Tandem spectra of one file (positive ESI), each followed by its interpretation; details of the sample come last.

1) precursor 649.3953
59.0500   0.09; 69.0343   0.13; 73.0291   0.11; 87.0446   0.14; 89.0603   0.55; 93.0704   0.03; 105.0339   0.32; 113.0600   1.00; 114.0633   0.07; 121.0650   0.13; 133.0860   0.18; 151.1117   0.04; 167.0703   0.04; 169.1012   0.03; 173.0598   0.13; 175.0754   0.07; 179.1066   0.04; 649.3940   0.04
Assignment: By mass alone: 121.0650 C8H9O+, 113.0600 C6H9O2+, 89.0603 C4H9O2+, 87.0446 C4H7O2+, 73.0291 C3H5O2+, 69.0343 C4H5O+, 59.0500 C3H7O+. Commonly read as 89.0603 (polyethylene glycol unit), though other structures fit. No formula scored well. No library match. RT 1002 s.

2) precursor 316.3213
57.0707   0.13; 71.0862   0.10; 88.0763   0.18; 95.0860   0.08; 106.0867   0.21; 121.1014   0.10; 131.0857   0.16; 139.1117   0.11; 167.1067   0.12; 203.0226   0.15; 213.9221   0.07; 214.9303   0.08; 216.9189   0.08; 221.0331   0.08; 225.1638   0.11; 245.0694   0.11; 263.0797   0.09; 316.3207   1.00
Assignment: By mass alone: 106.0867 C4H12NO2+, 95.0860 C7H11+, 88.0763 C4H10NO+, 71.0862 C5H11+, 57.0707 C4H9+. No formula scored well. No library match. RT 1005 s.

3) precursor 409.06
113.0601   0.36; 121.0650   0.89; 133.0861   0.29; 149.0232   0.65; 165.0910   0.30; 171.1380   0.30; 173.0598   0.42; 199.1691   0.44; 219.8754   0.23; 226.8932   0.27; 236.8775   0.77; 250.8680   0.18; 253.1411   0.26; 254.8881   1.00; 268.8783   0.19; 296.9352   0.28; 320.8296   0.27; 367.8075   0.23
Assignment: By mass alone: 133.0861 C6H13O3+, 121.0650 C8H9O+, 113.0601 C6H9O2+. Commonly read as 133.0861 (polyethylene glycol unit), though other structures fit. No formula scored well. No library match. RT 1006 s.

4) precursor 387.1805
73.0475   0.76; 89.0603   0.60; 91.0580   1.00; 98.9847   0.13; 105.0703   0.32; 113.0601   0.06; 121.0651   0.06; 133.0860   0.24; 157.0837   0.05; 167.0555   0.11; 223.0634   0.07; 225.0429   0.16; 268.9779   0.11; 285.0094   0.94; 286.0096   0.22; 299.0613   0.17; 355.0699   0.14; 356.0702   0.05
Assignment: Reads as siloxane background ion. A better scan would help confirm this. RT 1010 s.

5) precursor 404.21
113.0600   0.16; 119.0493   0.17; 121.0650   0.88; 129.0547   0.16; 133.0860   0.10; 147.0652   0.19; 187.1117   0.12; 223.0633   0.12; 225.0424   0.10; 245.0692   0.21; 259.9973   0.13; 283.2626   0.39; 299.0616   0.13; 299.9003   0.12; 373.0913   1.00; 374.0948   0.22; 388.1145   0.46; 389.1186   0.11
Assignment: By mass alone: 121.0650 C8H9O+, 113.0600 C6H9O2+. No formula scored well. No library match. RT 1002 s.

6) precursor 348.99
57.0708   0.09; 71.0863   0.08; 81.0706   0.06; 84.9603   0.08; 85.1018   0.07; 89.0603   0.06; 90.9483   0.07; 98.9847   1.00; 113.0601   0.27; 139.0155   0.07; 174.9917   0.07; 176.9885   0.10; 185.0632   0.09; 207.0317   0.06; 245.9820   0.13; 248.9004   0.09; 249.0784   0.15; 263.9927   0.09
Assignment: By mass alone: 113.0601 C6H9O2+, 89.0603 C4H9O2+, 85.1018 C6H13+, 81.0706 C6H9+, 71.0863 C5H11+. No formula scored well. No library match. RT 1005 s.

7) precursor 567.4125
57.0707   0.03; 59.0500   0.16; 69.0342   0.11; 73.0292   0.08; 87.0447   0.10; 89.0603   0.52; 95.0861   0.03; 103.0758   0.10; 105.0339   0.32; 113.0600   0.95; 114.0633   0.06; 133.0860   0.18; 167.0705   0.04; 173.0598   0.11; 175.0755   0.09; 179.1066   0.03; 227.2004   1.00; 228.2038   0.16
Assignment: By mass alone: 113.0600 C6H9O2+, 103.0758 C5H11O2+, 89.0603 C4H9O2+, 87.0447 C4H7O2+, 73.0292 C3H5O2+, 69.0342 C4H5O+, 59.0500 C3H7O+. Commonly read as 89.0603 (polyethylene glycol unit), though other structures fit. No formula scored well. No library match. RT 1007 s.

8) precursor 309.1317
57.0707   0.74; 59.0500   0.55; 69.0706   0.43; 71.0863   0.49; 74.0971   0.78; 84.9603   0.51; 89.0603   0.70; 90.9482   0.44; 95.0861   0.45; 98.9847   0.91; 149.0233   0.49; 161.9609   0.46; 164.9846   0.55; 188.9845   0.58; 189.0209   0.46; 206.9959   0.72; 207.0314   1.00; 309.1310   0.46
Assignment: By mass alone: 95.0861 C7H11+, 89.0603 C4H9O2+, 74.0971 C4H12N+, 71.0863 C5H11+, 69.0706 C5H9+, 59.0500 C3H7O+, 57.0707 C4H9+. Commonly read as 89.0603 (polyethylene glycol unit), though other structures fit. No formula scored well. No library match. RT 1006 s.

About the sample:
Species: Theonella swinhoei
Mass spectrometer: Q Exactive
Preparation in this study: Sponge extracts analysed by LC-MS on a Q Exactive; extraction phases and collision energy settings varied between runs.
Project: Theonella swinhoei (white chemotype)
Repository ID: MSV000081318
